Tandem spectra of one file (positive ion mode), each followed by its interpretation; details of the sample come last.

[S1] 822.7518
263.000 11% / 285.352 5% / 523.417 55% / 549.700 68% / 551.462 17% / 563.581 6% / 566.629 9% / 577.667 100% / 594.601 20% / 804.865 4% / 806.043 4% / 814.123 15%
Ion formula probably C51H100NO6+. Elutes at 27.4 min.

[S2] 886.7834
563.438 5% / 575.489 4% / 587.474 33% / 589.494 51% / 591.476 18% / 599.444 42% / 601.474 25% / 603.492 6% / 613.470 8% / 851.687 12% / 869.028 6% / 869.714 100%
Ion formula probably C56H104NO6+. Much of the strong signal is not assigned to this ion. Elutes at 27.4 min.

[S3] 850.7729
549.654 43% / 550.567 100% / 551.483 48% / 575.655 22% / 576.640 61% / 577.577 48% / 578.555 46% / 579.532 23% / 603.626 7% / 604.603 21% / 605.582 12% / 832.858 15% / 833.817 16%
Ion formula probably C53H102NO6+. The selected precursor is its M+2 isotope peak. Elutes at 27.5 min.

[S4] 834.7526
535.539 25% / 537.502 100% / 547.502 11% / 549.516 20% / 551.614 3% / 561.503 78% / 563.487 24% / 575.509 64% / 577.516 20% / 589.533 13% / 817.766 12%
The ion is C52H100NO6+. This scan alone may not settle the call. Elutes at 27.4 min.

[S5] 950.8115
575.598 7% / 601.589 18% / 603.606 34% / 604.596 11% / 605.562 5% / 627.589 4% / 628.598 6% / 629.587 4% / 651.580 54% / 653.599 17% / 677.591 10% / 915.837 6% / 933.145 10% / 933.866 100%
Ion formula probably C61H108NO6+. Elutes at 27.4 min.

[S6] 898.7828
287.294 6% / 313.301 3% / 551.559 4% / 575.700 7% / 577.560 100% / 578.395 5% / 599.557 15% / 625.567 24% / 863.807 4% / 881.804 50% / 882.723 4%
The ion is C57H104NO6+. This scan alone may not settle the call. Confidence 0.98. Elutes at 27.4 min.
Assigned peaks: m/z 287.294 C18H39O2+ | m/z 577.560 C41H71N+•

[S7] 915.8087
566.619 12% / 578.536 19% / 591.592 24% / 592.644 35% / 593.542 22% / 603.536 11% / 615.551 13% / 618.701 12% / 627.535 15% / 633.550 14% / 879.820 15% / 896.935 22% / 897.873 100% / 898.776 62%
Ion formula probably C57H107N2O6+. Another ion of the same compound would help confirm this. Elutes at 27.5 min.

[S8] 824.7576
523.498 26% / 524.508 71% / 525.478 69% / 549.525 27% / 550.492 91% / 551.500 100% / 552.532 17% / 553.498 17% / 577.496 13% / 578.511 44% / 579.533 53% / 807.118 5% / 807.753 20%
Ion formula probably C51H100NO6+. The selected precursor is its M+2 isotope peak. Elutes at 27.5 min.

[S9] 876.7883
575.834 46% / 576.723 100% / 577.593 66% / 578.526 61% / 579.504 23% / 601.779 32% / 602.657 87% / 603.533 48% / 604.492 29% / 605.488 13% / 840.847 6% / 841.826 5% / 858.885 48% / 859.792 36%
Ion formula probably C55H104NO6+. The selected precursor is its M+2 isotope peak. Elutes at 27.5 min.

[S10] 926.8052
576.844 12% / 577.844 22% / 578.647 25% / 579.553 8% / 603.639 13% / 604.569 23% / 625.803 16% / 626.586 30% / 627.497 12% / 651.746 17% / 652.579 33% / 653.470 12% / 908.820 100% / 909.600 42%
The ion is C59H106NO6+. The selected precursor is its M+2 isotope peak. Elutes at 27.4 min.

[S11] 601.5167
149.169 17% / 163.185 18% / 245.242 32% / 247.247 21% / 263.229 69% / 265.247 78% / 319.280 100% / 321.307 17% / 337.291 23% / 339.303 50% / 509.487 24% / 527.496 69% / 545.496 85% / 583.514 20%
Ion formula probably C39H69O4+. Much of the strong signal is not assigned to this ion. Elutes at 27.6 min.

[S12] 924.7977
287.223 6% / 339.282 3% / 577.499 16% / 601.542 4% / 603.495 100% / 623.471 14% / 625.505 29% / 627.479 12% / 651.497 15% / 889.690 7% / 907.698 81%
Ion formula probably C59H106NO6+. Confidence 0.85. Elutes at 27.5 min.
Assigned peaks: m/z 287.223 C16H31O4+ | m/z 577.499 C40H65O2+ | m/z 603.495 C38H67O5+ | m/z 625.505 C40H67NO4+•

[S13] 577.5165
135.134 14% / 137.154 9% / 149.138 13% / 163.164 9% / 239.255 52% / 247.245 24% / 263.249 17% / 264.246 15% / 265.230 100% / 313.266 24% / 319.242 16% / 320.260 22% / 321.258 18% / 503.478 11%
Ion formula probably C37H69O4+. This scan alone may not settle the call. Much of the strong signal is not assigned to this ion. Elutes at 27.5 min.

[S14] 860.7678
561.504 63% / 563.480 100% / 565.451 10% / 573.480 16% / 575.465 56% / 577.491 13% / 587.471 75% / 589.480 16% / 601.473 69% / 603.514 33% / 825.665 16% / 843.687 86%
Ion formula probably C54H102NO6+. Much of the strong signal is not assigned to this ion. Elutes at 27.4 min.

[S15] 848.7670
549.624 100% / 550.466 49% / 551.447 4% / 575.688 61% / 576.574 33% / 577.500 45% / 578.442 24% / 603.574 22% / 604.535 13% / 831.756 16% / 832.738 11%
Ion formula probably C53H102NO6+. Elutes at 27.4 min.

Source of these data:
Sample origin: Homo sapiens
Sample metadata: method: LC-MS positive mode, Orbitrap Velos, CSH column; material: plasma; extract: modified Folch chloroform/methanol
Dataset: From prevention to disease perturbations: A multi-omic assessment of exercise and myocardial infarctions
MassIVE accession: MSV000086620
